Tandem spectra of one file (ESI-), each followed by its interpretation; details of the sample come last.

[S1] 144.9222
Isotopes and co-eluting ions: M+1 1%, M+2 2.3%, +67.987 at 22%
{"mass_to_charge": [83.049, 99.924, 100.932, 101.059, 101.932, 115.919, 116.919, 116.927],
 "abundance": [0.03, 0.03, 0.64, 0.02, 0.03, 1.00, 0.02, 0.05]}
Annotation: Reads as inorganic or metal-containing ion. Estimated probability 0.80. Retention time: 1034 s. Collision energy 21.5.

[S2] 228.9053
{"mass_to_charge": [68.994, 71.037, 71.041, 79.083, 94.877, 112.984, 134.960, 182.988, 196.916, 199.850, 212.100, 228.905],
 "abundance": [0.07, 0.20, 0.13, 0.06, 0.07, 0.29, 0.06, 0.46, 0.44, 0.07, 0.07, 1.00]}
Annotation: Reads as inorganic or metal-containing ion. Estimated probability 0.80. The spectrum may be mixed. Retention time: 1034 s. Collision energy 21.5.

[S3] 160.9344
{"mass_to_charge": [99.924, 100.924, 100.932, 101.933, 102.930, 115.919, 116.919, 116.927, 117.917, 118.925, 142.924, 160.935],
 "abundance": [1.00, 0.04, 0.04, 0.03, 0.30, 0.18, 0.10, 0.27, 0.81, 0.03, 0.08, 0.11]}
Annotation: Reads as inorganic or metal-containing ion. Estimated probability 0.80. The spectrum may be mixed. Retention time: 1034 s. Collision energy 21.5.

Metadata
Organism or sample type: Solanum lycopersicum
Mass spectrometer: Thermo Q Exactive Plus Orbitrap
Method: C30 reversed phase, negative mode
Extract: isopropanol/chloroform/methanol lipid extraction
Treatment: control (no waterlogging)
Strain: Moneymaker
Material: roots
Run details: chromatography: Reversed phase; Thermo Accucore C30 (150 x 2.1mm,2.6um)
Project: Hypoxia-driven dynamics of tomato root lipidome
